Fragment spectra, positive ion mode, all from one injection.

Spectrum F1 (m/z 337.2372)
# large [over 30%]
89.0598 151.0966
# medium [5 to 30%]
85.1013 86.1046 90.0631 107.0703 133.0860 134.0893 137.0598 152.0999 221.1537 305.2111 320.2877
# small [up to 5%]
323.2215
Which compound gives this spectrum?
Ion C20H33O4+, likely [M+H]+ of C20H32O4; structure open. Retention 654 s.
Peak formulas, by exact mass: 323.2215: C19H31O4+ (CH2 lost); 305.2111: C19H29O3+ (CH4O lost); 221.1537: C14H21O2+; 151.0966: C6H15O4+; 137.0598: C8H9O2+; 107.0703: C4H11O3+; 85.1013: C6H13+

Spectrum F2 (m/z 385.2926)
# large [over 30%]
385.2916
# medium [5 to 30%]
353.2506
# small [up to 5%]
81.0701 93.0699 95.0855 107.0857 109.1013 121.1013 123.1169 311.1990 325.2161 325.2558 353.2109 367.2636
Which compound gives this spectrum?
The ion is C20H42NaO5+. Another ion of the same compound would help confirm this. Retention 655 s.

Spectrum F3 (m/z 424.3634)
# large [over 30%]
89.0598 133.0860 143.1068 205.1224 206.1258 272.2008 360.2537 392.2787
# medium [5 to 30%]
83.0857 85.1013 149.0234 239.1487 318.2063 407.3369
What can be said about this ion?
Best ion formula, uncertain: C22H50NO6+. Retention 655 s.

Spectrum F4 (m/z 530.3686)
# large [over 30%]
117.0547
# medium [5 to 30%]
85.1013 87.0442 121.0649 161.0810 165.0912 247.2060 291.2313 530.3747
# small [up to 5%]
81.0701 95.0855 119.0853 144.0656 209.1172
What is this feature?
Tentatively CCCCCCCCCc1ccc(OCCOCCOCCOCCOCCOCC(=O)OC)cc1 or a related isomer (C28H48O8, [M+NH4]+). Retention 657 s.
Possible structures for C28H48O8 [M+NH4]+ (probability): 27% CCCCCCCCCc1ccc(OCCOCCOCCOCCOCCOCC(=O)OC)cc1; 9% CCCCCCC(C)(C)c1ccc(OCCOCCOCCOCCOCCOCC(=O)OC)cc1 (in silico); 64% not listed
Peak formulas, by exact mass: 530.3747: C28H52NO8+ (precursor); 291.2313: C19H31O2+; 247.2060: C17H27O+; 209.1172: C12H17O3+; 165.0912: C10H13O2+; 161.0810: C7H13O4+; 121.0649: C8H9O+; 119.0853: C9H11+; 117.0547: C5H9O3+; 95.0855: C7H11+; 87.0442: C4H7O2+; 85.1013: C6H13+; 81.0701: C6H9+

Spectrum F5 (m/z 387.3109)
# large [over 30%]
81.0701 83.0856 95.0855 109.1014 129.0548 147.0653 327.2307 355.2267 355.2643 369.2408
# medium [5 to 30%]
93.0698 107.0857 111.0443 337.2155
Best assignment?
Ion C22H43O5+, likely [M+H]+ of C22H42O5; structure open. Likely class: Fatty Acyls. A better scan would help confirm this. Retention 658 s.
Peak formulas, by exact mass: 147.0653: C6H11O4+; 129.0548: C6H9O3+; 111.0443: C6H7O2+; 109.1014: C8H13+; 107.0857: C8H11+; 95.0855: C7H11+; 93.0698: C7H9+; 83.0856: C6H11+; 81.0701: C6H9+

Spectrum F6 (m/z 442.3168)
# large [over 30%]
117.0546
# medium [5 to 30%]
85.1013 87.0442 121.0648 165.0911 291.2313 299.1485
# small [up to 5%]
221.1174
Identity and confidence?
Tentatively CCCCCCCCCc1ccc(OCCOCCOCCOCC(=O)OC)cc1 or a related isomer (C24H40O6, [M+NH4]+). Retention 659 s.
Possible structures for C24H40O6 [M+NH4]+ (probability): 43% CCCCCCCCCc1ccc(OCCOCCOCCOCC(=O)OC)cc1; 4% CCCCCCC(C)(C)c1ccc(OCCOCCOCCOCC(=O)OC)cc1 (in silico); 53% not listed
Peak formulas, by exact mass: 299.1485: C15H23O6+; 291.2313: C19H31O2+; 221.1174: C13H17O3+; 165.0911: C10H13O2+; 121.0648: C8H9O+; 117.0546: C5H9O3+; 87.0442: C4H7O2+; 85.1013: C6H13+

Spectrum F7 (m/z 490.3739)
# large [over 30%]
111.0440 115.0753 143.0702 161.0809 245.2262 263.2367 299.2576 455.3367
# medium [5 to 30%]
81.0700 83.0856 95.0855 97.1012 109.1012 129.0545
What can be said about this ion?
Tentatively CCCCCCCCC(O)C(CCCCCCCC(=O)OCC)OC(=O)CCCCC(=O)O or a related isomer (C26H48O7, [M+NH4]+). Retention 660 s.
Peak formulas, by exact mass: 455.3367: C26H47O6+ (H2O + NH3 lost); 299.2576: C18H35O3+; 263.2367: C18H31O+; 245.2262: C18H29+; 161.0809: C7H13O4+; 143.0702: C7H11O3+; 129.0545: C6H9O3+; 115.0753: C6H11O2+; 111.0440: C6H7O2+; 109.1012: C8H13+; 97.1012: C7H13+; 95.0855: C7H11+; 83.0856: C6H11+; 81.0700: C6H9+

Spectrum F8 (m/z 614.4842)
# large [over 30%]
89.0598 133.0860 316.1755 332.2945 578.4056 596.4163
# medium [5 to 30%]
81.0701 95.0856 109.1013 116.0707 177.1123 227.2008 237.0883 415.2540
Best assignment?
Best ion formula, uncertain: C31H68NO10+. Retention 660 s.
Peak formulas, by exact mass: 415.2540: C18H39O10+; 332.2945: C22H38NO+; 316.1755: C15H26NO6+; 227.2008: C14H27O2+; 177.1123: C8H17O4+; 133.0860: C6H13O3+; 109.1013: C8H13+; 95.0856: C7H11+; 89.0598: C4H9O2+; 81.0701: C6H9+

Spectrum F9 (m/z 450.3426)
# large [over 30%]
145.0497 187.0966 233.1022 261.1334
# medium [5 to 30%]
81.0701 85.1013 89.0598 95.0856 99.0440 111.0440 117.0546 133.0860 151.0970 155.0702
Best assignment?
Best ion formula, uncertain: C23H48NO7+. Retention 661 s.
Peak formulas, by exact mass: 233.1022: C10H17O6+; 187.0966: C9H15O4+; 155.0702: C8H11O3+; 151.0970: C6H15O4+; 145.0497: C6H9O4+; 133.0860: C6H13O3+; 117.0546: C5H9O3+; 111.0440: C6H7O2+; 99.0440: C5H7O2+; 95.0856: C7H11+; 89.0598: C4H9O2+; 85.1013: C6H13+; 81.0701: C6H9+

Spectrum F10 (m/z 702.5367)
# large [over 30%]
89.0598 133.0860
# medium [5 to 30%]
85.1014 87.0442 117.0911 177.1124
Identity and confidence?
Ion C35H76NO12+, likely [M+NH4]+ of C35H72O12; structure open. Retention 662 s.
Possible structures for C35H72O12 [M+NH4]+ (probability): 47% CCCCCCCCCCCCCOCCOCCOCCOCCOCCOCCOCCOCCOCCOCCOCCO; 4% CC(C)CCCCCCCCCCOCCOCCOCCOCCOCCOCCOCCOCCOCCOCCOCCO; 49% not listed
Peak formulas, by exact mass: 177.1124: C8H17O4+; 133.0860: C6H13O3+; 117.0911: C6H13O2+; 89.0598: C4H9O2+; 87.0442: C4H7O2+; 85.1014: C6H13+

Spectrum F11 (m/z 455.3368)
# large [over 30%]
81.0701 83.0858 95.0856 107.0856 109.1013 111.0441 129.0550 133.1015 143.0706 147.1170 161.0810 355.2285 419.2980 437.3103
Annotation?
Best ion formula, uncertain: C26H47O6+. Retention 662 s.
Peak formulas, by exact mass: 161.0810: C7H13O4+; 147.1170: C11H15+; 143.0706: C7H11O3+; 133.1015: C10H13+; 129.0550: C6H9O3+; 111.0441: C6H7O2+; 109.1013: C8H13+; 107.0856: C8H11+; 95.0856: C7H11+; 83.0858: C6H11+; 81.0701: C6H9+

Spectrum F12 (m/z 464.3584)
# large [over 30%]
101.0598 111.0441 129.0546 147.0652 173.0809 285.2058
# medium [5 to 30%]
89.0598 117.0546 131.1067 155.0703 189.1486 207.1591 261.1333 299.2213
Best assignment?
Ion C24H50NO7+, likely [M+NH4]+ of C24H46O7; structure open. Retention 663 s.
Peak formulas, by exact mass: 207.1591: C10H23O4+; 189.1486: C10H21O3+; 173.0809: C8H13O4+; 155.0703: C8H11O3+; 147.0652: C6H11O4+; 131.1067: C7H15O2+; 129.0546: C6H9O3+; 117.0546: C5H9O3+; 111.0441: C6H7O2+; 101.0598: C5H9O2+

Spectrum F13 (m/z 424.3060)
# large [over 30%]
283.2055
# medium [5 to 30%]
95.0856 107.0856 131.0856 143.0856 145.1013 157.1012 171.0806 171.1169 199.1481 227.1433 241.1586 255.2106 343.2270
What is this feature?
Ion C24H42NO5+, likely [M+NH4]+ of C24H38O5; structure open. Much of the strong signal is not assigned to this ion. Retention 663 s.

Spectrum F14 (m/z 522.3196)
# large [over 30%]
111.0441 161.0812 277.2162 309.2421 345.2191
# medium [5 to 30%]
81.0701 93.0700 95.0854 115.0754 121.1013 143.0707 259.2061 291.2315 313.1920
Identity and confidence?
By mass alone: 161.0812 C7H13O4+, 143.0707 C7H11O3+, 121.1013 C9H13+, 115.0754 C6H11O2+, 111.0441 C6H7O2+, 95.0854 C7H11+, 93.0700 C7H9+, 81.0701 C6H9+. Formula candidates: C25H49NO8P+ (score 0.39, explains 100%). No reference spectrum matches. Retention 664 s.

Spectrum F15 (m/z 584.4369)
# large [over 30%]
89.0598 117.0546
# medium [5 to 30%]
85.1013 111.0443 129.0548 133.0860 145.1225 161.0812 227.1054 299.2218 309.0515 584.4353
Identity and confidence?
Tentatively CCCCCCCCCCCCOCCOCCOCCOCCOCCOCCOCCOCC(=O)OC or a related isomer (C29H58O10, [M+NH4]+). Likely class: Carboxylic acids and derivatives. Retention 666 s.
Possible structures for C29H58O10 [M+NH4]+ (probability): 58% CCCCCCCCCCCCOCCOCCOCCOCCOCCOCCOCCOCC(=O)OC; 42% not listed
Peak formulas, by exact mass: 584.4353: C29H62NO10+ (precursor); 299.2218: C17H31O4+; 161.0812: C7H13O4+; 145.1225: C8H17O2+; 133.0860: C6H13O3+; 129.0548: C6H9O3+; 117.0546: C5H9O3+; 111.0443: C6H7O2+; 89.0598: C4H9O2+; 85.1013: C6H13+

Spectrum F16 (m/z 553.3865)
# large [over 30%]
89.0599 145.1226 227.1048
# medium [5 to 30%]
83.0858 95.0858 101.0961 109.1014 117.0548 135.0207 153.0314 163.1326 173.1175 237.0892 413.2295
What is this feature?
By mass alone: 173.1175 C9H17O3+, 163.1326 C8H19O3+, 145.1226 C8H17O2+, 117.0548 C5H9O3+, 109.1014 C8H13+, 101.0961 C6H13O+, 95.0858 C7H11+, 89.0599 C4H9O2+, 83.0858 C6H11+. Commonly read as 89.0599 (polyethylene glycol unit), though other structures fit. Formula candidates: C28H58O8P+ (score 0.28, explains 100%). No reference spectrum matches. Retention 666 s.

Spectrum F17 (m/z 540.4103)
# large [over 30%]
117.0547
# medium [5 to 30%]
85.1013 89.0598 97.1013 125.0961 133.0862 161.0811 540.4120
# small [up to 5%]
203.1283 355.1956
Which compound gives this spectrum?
[M+NH4]+ of C27H54O9; probably CCCCCCCCCCCCOCCOCCOCCOCCOCCOCCOCC(=O)OC or a near isomer. Retention 667 s.
Possible structures for C27H54O9 [M+NH4]+ (probability): 73% CCCCCCCCCCCCOCCOCCOCCOCCOCCOCCOCC(=O)OC; 27% not listed
Peak formulas, by exact mass: 540.4120: C27H58NO9+ (precursor); 355.1956: C15H31O9+; 203.1283: C10H19O4+; 161.0811: C7H13O4+; 133.0862: C6H13O3+; 125.0961: C8H13O+; 117.0547: C5H9O3+; 97.1013: C7H13+; 89.0598: C4H9O2+; 85.1013: C6H13+

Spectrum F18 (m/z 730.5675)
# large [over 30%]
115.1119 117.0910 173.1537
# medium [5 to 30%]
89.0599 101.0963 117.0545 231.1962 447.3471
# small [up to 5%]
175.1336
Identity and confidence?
Ion C37H80NO12+, likely [M+NH4]+ of C37H76O12; structure open. Retention 667 s.
Possible structures for C37H76O12 [M+NH4]+ (probability): 38% CCCCOCC(C)OCC(C)OCC(C)OCC(C)OCC(C)OCC(C)OCC(C)OCC(C)OCC(C)OCC(C)OCC(C)O; 13% CCCCOC(C)COC(C)COC(C)COC(C)COC(C)COC(C)COC(C)COC(C)COC(C)COC(C)COC(C)CO; 3% CCCCOCCCOCCCOCCCOCCCOCCCOCCCOCCCOCCCOCCCOCCCOCCCO; 46% not listed
Peak formulas, by exact mass: 231.1962: C13H27O3+; 175.1336: C9H19O3+; 173.1537: C10H21O2+; 117.0910: C6H13O2+; 117.0545: C5H9O3+; 115.1119: C7H15O+; 101.0963: C6H13O+; 89.0599: C4H9O2+

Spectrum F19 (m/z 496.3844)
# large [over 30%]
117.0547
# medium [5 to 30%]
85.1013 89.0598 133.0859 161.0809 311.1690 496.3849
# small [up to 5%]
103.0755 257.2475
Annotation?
[M+NH4]+ of C25H50O8; probably CCCCCCCCCCCCOCCOCCOCCOCCOCCOCC(=O)OC or a near isomer. Retention 668 s.
Possible structures for C25H50O8 [M+NH4]+ (probability): 74% CCCCCCCCCCCCOCCOCCOCCOCCOCCOCC(=O)OC; 26% not listed
Peak formulas, by exact mass: 496.3849: C25H54NO8+ (precursor); 311.1690: C13H27O8+; 257.2475: C16H33O2+; 161.0809: C7H13O4+; 133.0859: C6H13O3+; 117.0547: C5H9O3+; 103.0755: C5H11O2+; 89.0598: C4H9O2+; 85.1013: C6H13+

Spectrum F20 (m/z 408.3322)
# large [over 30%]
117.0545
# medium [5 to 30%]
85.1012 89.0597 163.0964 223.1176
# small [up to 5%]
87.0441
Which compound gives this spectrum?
[M+NH4]+ of C21H42O6; probably methyl 2-[2-[2-(2-dodecoxyethoxy)ethoxy]ethoxy]acetate, CCCCCCCCCCCCOCCOCCOCCOCC(=O)OC or a near isomer. Retention 669 s.
Possible structures for C21H42O6 [M+NH4]+ (probability): 73% methyl 2-[2-[2-(2-dodecoxyethoxy)ethoxy]ethoxy]acetate, CCCCCCCCCCCCOCCOCCOCCOCC(=O)OC; 27% not listed
Peak formulas, by exact mass: 223.1176: C9H19O6+; 163.0964: C7H15O4+; 117.0545: C5H9O3+; 87.0441: C4H7O2+; 85.1012: C6H13+

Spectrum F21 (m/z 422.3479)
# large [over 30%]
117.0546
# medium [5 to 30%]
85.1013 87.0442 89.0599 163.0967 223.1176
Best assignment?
Tentatively methyl 2-[2-[2-(2-tridecoxyethoxy)ethoxy]ethoxy]acetate, CCCCCCCCCCCCCOCCOCCOCCOCC(=O)OC or a related isomer (C22H44O6, [M+NH4]+). Likely class: Carboxylic acids and derivatives. Retention 669 s.
Possible structures for C22H44O6 [M+NH4]+ (probability): 61% methyl 2-[2-[2-(2-tridecoxyethoxy)ethoxy]ethoxy]acetate, CCCCCCCCCCCCCOCCOCCOCCOCC(=O)OC; 39% not listed
Peak formulas, by exact mass: 223.1176: C9H19O6+; 163.0967: C7H15O4+; 117.0546: C5H9O3+; 87.0442: C4H7O2+; 85.1013: C6H13+

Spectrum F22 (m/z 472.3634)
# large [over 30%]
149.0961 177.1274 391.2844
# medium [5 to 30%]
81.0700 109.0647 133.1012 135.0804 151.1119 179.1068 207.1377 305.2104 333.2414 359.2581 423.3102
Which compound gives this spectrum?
Best ion formula, uncertain: C26H50NO6+. Retention 670 s.
Peak formulas, by exact mass: 423.3102: C25H43O5+ (CH7NO lost); 391.2844: C24H39O4+ (C2H11NO2 lost); 359.2581: C23H35O3+; 207.1377: C13H19O2+; 179.1068: C11H15O2+; 177.1274: C12H17O+; 151.1119: C10H15O+; 149.0961: C10H13O+; 135.0804: C9H11O+; 133.1012: C10H13+; 109.0647: C7H9O+; 81.0700: C6H9+

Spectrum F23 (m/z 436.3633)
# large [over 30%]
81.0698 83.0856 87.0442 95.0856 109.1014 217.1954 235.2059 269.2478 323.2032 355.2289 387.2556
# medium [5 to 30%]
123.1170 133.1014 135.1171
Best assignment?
The ion is C23H50NO6+. A better scan would help confirm this. Retention 671 s.
Peak formulas, by exact mass: 235.2059: C16H27O+; 217.1954: C16H25+; 135.1171: C10H15+; 133.1014: C10H13+; 123.1170: C9H15+; 109.1014: C8H13+; 95.0856: C7H11+; 87.0442: C4H7O2+; 83.0856: C6H11+; 81.0698: C6H9+

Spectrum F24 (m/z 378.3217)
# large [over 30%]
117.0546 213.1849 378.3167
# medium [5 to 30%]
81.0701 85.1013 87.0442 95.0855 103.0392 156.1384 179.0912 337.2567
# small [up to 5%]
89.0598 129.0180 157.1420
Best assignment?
Tentatively methyl 2-[2-(2-tridecoxyethoxy)ethoxy]acetate, CCCCCCCCCCCCCOCCOCCOCC(=O)OC or a related isomer (C20H40O5, [M+NH4]+). Retention 672 s.
Possible structures for C20H40O5 [M+NH4]+ (probability): 40% methyl 2-[2-(2-tridecoxyethoxy)ethoxy]acetate, CCCCCCCCCCCCCOCCOCCOCC(=O)OC; 60% not listed
Peak formulas, by exact mass: 179.0912: C7H15O5+; 156.1384: C9H18NO+; 117.0546: C5H9O3+; 103.0392: C4H7O3+; 95.0855: C7H11+; 87.0442: C4H7O2+; 85.1013: C6H13+; 81.0701: C6H9+

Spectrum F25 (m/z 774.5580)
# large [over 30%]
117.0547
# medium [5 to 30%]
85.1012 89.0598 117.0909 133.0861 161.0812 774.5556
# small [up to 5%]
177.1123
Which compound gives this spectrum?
Tentatively CCCCCCCCCCCCCOCCOCCOCCOCCOCCOCCOCCOCCOCCOCCOCCOCC(=O)OC or a related isomer (C38H76O14, [M+NH4]+). Retention 672 s.
Possible structures for C38H76O14 [M+NH4]+ (probability): 55% CCCCCCCCCCCCCOCCOCCOCCOCCOCCOCCOCCOCCOCCOCCOCCOCC(=O)OC; 45% not listed
Peak formulas, by exact mass: 774.5556: C38H80NO14+ (precursor); 177.1123: C8H17O4+; 161.0812: C7H13O4+; 133.0861: C6H13O3+; 117.0909: C6H13O2+; 117.0547: C5H9O3+; 89.0598: C4H9O2+; 85.1012: C6H13+

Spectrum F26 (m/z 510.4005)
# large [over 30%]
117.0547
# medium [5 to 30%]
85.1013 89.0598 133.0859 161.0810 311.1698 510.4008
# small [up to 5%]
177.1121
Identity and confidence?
Tentatively CCCCCCCCCCCCCOCCOCCOCCOCCOCCOCC(=O)OC or a related isomer (C26H52O8, [M+NH4]+). Retention 672 s.
Possible structures for C26H52O8 [M+NH4]+ (probability): 52% CCCCCCCCCCCCCOCCOCCOCCOCCOCCOCC(=O)OC; 48% not listed
Peak formulas, by exact mass: 510.4008: C26H56NO8+ (precursor); 311.1698: C13H27O8+; 177.1121: C8H17O4+; 161.0810: C7H13O4+; 133.0859: C6H13O3+; 117.0547: C5H9O3+; 89.0598: C4H9O2+; 85.1013: C6H13+

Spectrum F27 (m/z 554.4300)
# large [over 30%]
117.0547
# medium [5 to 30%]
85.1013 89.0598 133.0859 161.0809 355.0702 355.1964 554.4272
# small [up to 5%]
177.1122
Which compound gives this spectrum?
By mass alone: 161.0809 C7H13O4+, 133.0859 C6H13O3+, 117.0547 C5H9O3+, 89.0598 C4H9O2+, 85.1013 C6H13+. Commonly read as 89.0598 (polyethylene glycol unit), though other structures fit. Formula: undetermined. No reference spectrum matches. Retention 673 s.

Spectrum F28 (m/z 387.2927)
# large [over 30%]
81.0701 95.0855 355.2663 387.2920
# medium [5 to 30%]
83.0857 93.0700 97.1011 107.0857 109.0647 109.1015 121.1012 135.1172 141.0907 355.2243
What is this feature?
Precursor loses CH4O to 355.2663. Formula candidates: C22H43O3S+ (score 0.66, explains 96%). If C22H43O3S+: fragments: 355.2663 C21H39O2S+, 141.0907 C8H13O2+, 135.1172 C10H15+, 121.1012 C9H13+, 109.1015 C8H13+, 109.0647 C7H9O+, 107.0857 C8H11+, 97.1011 C7H13+, 95.0855 C7H11+, 93.0700 C7H9+, 83.0857 C6H11+, 81.0701 C6H9+. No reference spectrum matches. Retention 673 s.

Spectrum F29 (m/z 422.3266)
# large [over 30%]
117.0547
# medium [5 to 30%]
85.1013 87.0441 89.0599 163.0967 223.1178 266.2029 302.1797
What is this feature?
Best ion formula, uncertain: C25H44NO4+. A better scan would help confirm this. Retention 674 s.
Peak formulas, by exact mass: 163.0967: C7H15O4+; 117.0547: C5H9O3+; 87.0441: C4H7O2+; 85.1013: C6H13+

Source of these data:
Source given for the study: environmental samples
Acquired on: Q Exactive
Extract: solid-phase extraction (PPL)
Setting: coral reef, Moorea
Material: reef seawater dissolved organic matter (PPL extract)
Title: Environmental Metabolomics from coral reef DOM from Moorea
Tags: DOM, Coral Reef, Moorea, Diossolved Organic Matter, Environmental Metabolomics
